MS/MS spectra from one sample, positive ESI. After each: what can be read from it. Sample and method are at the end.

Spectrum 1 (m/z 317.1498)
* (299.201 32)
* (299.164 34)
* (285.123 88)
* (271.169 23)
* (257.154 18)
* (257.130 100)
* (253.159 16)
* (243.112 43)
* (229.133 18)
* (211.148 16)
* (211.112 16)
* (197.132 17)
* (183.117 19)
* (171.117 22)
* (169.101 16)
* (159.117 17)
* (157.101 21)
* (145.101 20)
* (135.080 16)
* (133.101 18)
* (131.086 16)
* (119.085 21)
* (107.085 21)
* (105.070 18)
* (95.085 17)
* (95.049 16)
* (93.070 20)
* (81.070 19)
Neutral losses: CH4O to 285.123, C2H4O2 to 257.130. Likely formula C17H20N2O4 ([M+H]+, ion C17H21N2O4+). A better scan would help confirm this. Eluted at 425 s.

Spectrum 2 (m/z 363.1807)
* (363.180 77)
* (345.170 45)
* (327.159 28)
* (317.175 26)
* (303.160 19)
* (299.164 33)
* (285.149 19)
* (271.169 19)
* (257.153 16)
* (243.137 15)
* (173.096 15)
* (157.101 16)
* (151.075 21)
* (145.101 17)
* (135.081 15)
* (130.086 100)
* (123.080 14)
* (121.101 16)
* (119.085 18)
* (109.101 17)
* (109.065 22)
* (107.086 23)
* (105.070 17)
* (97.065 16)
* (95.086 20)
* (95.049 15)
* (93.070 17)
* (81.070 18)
Neutral losses: H2O to 345.170, 2 H2O to 327.159, CH2O2 to 317.175, CH2O2 + H2O to 299.164. Likely formula C20H26O6 ([M+H]+, ion C20H27O6+). Eluted at 427 s.

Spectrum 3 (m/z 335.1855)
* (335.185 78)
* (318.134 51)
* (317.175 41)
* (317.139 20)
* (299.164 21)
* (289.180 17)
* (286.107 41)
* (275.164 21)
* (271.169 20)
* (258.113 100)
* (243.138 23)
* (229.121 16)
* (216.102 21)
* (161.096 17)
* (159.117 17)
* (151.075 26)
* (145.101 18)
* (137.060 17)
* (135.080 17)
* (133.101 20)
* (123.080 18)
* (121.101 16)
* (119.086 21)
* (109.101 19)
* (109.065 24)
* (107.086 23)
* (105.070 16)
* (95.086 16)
Neutral losses: H2O to 317.175, 2 H2O to 299.164, C2H4O2 to 275.164, CH2O2 + H2O to 271.169. Composition C19H27O5+; not identified further. Eluted at 428 s.

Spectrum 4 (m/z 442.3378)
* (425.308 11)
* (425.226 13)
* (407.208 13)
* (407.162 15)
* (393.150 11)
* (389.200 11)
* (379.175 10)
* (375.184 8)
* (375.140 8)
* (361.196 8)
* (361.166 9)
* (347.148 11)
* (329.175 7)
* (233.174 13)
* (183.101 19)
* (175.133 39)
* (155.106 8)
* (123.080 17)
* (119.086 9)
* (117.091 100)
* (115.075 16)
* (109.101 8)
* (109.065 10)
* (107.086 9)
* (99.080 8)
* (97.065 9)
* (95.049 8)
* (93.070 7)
[M+NH4]+ of C21H44O8; probably PPG (7), CC(O)COC(C)COC(C)COC(C)COC(C)COC(C)COC(C)CO or a near isomer. A better scan would help confirm this. Eluted at 428 s.
Structure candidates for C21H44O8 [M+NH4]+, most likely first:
  PPG (7), CC(O)COC(C)COC(C)COC(C)COC(C)COC(C)COC(C)CO (0.20)
  CC(O)COCC(C)OCC(C)OCC(C)OCC(C)OCC(C)OCC(C)O (0.03)
  OCCCOCCCOCCCOCCCOCCCOCCCOCCCO (0.03)
  something else (0.74)

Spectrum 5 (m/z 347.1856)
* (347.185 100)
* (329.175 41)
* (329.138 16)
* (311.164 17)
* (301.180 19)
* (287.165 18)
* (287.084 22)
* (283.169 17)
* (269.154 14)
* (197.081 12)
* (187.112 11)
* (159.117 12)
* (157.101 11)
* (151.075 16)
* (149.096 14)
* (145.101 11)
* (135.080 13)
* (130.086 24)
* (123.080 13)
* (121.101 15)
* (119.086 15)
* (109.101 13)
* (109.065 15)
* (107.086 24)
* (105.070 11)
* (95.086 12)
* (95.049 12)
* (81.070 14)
Neutral losses: H2O to 329.175, CH2O2 to 301.180, C2H4O2 to 287.165, CH2O2 + H2O to 283.169. By mass alone: 151.075 C9H11O2+, 149.096 C10H13O+, 130.086 C6H12NO2+, 121.101 C9H13+, 119.086 C9H11+, 109.065 C7H9O+, 107.086 C8H11+, 81.070 C6H9+. Eluted at 429 s.

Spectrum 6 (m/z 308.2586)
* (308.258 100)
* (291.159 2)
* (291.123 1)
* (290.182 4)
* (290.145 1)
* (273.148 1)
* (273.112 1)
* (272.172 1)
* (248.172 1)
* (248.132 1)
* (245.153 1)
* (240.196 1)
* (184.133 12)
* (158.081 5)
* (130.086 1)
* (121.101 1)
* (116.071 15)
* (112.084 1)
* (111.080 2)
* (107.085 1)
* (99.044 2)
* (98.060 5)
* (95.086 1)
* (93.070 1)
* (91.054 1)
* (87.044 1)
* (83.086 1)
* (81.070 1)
Best ion formula, uncertain: C19H34NO2+. Eluted at 436 s.

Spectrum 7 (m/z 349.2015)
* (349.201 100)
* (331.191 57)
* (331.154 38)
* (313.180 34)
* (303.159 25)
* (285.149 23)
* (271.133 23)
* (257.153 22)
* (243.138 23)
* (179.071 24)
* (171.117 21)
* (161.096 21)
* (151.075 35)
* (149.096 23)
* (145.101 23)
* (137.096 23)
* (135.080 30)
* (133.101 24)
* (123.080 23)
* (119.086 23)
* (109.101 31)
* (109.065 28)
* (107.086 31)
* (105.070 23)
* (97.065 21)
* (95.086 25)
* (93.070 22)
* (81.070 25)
Neutral losses: H2O to 331.191, 2 H2O to 313.180, C2H6O to 303.159. Likely formula C20H28O5 ([M+H]+, ion C20H29O5+). Eluted at 449 s.

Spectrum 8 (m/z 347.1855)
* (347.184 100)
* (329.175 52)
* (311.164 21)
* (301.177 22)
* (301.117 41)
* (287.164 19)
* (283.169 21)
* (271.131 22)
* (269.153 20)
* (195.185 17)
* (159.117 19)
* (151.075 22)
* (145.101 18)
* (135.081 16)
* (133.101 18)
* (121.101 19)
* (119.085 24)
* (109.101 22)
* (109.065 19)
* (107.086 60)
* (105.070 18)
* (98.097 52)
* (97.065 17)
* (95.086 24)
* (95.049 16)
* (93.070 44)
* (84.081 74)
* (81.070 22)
Neutral losses: H2O to 329.175, 2 H2O to 311.164, C2H4O2 to 287.164, CH2O2 + H2O to 283.169. By mass alone: 151.075 C9H11O2+, 119.085 C9H11+, 109.101 C8H13+, 107.086 C8H11+, 98.097 C6H12N+, 95.086 C7H11+, 93.070 C7H9+, 84.081 C5H10N+. Possible markers: 84.081 (lysine or pipecolate immonium). Eluted at 462 s.

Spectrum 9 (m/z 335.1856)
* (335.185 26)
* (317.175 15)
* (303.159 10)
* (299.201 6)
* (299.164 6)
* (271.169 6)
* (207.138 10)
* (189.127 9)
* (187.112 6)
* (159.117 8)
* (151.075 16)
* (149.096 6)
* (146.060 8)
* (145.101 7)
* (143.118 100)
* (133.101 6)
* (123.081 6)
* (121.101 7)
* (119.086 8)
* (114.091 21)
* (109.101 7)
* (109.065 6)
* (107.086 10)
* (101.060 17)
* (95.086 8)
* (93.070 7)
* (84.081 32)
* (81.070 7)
Neutral losses: H2O to 317.175, CH4O to 303.159. By mass alone: 151.075 C9H11O2+, 143.118 C7H15N2O+, 119.086 C9H11+, 114.091 C6H12NO+, 107.086 C8H11+, 101.060 C5H9O2+, 95.086 C7H11+, 84.081 C5H10N+. Possible markers: 84.081 (lysine or pipecolate immonium). Eluted at 462 s.

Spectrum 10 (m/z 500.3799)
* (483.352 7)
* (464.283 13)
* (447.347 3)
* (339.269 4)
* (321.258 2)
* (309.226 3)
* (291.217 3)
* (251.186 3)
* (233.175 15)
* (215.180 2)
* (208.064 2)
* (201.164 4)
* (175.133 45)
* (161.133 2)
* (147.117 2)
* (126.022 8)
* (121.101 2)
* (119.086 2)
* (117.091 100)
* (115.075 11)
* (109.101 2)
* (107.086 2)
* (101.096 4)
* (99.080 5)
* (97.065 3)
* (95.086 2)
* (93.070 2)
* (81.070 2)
[M+NH4]+ of C24H50O9; probably PPG (8), CC(O)COC(C)COC(C)COC(C)COC(C)COC(C)COC(C)COC(C)CO or a near isomer. Eluted at 467 s.
Structure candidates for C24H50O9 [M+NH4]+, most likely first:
  PPG (8), CC(O)COC(C)COC(C)COC(C)COC(C)COC(C)COC(C)COC(C)CO (0.21)
  something else (0.79)

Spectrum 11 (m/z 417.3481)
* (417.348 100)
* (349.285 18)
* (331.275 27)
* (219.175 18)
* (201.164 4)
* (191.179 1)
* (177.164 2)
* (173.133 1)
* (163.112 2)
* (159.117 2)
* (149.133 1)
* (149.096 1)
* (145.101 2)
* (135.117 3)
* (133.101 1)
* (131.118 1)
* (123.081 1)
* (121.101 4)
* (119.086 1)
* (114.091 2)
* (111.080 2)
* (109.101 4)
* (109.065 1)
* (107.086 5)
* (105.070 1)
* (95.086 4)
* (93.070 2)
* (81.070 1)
Neutral losses: C5H8 to 349.285. By mass alone: 159.117 C12H15+, 145.101 C11H13+, 135.117 C10H15+, 121.101 C9H13+, 114.091 C6H12NO+, 109.101 C8H13+, 107.086 C8H11+, 95.086 C7H11+. Formula candidates: C26H45N2O2+ (100% of fragment height). If right, neutral C26H44N2O2, [M+H]+. Eluted at 467 s.

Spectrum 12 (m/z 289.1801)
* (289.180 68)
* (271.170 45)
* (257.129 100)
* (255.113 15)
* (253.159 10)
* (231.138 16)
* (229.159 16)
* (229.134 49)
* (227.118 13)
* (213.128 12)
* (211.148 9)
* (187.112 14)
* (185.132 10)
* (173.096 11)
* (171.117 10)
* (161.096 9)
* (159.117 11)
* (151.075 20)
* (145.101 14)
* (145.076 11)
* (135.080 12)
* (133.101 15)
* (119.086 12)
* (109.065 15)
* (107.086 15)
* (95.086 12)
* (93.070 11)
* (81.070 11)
Neutral losses: H2O to 271.170, 2 H2O to 253.159, C2H4O2 to 229.159. Composition C18H25O3+; not identified further. Eluted at 469 s.

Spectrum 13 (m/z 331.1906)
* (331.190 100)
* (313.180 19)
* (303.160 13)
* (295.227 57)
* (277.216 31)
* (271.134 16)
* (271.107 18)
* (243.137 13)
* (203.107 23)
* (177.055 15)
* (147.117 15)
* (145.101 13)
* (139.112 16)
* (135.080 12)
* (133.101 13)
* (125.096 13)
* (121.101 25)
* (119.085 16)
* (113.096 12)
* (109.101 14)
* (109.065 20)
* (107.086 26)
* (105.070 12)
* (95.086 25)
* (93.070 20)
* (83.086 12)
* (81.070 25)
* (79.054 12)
Neutral losses: H2O to 313.180, C2H4 to 303.160. Composition C20H27O4+; not identified further. Eluted at 486 s.

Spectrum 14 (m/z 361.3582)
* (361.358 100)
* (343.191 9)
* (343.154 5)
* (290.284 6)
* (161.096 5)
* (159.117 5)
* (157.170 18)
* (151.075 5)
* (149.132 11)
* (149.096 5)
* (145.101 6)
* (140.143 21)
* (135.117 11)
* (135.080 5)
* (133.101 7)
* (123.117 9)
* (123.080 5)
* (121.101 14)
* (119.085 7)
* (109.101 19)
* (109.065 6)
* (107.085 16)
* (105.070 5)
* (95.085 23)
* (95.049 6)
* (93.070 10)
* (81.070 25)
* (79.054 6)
By mass alone: 157.170 C9H21N2+, 140.143 C9H18N+, 135.117 C10H15+, 121.101 C9H13+, 109.101 C8H13+, 107.085 C8H11+, 95.085 C7H11+, 81.070 C6H9+. Formula candidates: C24H45N2+ (84% of fragment height). Eluted at 487 s.

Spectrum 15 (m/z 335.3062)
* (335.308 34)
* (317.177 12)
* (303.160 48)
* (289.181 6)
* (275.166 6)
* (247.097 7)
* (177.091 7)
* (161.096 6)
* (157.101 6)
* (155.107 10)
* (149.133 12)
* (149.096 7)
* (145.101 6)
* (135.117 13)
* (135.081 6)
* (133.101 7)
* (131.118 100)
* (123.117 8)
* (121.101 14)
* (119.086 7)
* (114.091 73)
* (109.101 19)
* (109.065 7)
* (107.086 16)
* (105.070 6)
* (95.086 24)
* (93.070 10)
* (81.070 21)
Likely formula C21H38N2O ([M+H]+, ion C21H39N2O+). A better scan would help confirm this. Eluted at 502 s.

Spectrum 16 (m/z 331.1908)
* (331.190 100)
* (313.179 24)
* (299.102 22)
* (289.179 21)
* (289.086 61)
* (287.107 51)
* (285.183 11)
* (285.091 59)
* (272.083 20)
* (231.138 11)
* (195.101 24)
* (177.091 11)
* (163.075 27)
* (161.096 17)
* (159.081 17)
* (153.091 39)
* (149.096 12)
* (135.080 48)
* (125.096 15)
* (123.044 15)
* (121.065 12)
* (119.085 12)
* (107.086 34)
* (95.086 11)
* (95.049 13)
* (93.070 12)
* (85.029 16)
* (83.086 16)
Neutral losses: H2O to 313.179, C2H2O to 289.179. Composition C20H27O4+; not identified further. Eluted at 503 s.

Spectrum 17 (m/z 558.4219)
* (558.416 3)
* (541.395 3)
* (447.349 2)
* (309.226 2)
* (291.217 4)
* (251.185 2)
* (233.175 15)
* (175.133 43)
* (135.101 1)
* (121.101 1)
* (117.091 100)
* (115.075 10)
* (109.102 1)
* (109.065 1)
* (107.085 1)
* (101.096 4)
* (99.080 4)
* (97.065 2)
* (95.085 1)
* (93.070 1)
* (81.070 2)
Tentatively PPG (9), CC(O)COC(C)COC(C)COC(C)COC(C)COC(C)COC(C)COC(C)COC(C)CO (C27H56O10, [M+NH4]+). Eluted at 505 s.
Structure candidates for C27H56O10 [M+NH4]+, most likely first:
  PPG (9), CC(O)COC(C)COC(C)COC(C)COC(C)COC(C)COC(C)COC(C)COC(C)CO (0.67)
  something else (0.33)

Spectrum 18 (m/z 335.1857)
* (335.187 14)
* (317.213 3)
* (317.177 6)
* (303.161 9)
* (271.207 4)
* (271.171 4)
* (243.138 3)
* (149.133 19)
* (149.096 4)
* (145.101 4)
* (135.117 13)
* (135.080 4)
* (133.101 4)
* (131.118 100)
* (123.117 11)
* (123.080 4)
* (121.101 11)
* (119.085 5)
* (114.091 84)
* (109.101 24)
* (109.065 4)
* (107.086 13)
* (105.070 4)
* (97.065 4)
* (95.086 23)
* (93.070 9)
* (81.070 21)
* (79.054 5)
Composition C19H27O5+; not identified further. Eluted at 507 s.

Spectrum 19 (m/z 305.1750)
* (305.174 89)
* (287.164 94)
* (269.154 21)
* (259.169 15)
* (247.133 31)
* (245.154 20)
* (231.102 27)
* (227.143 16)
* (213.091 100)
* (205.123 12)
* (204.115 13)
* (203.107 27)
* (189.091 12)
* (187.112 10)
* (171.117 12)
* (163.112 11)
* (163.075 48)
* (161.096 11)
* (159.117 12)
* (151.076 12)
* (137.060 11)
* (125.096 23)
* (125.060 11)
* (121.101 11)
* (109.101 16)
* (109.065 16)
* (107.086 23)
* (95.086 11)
Neutral losses: H2O to 287.164, 2 H2O to 269.154, CH2O2 to 259.169, C2H4O2 to 245.154. Composition C18H25O4+; not identified further. Eluted at 507 s.

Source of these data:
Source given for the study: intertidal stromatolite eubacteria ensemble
MS platform: Q Exactive
Study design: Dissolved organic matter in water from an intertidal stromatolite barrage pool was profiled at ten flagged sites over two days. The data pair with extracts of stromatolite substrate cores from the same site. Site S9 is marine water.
Sample: method: C18 reverse phase, positive ESI, Q Exactive; extract: methanol (100%); site: S9; setting: marine water; material: pool water (dissolved organic matter)
Data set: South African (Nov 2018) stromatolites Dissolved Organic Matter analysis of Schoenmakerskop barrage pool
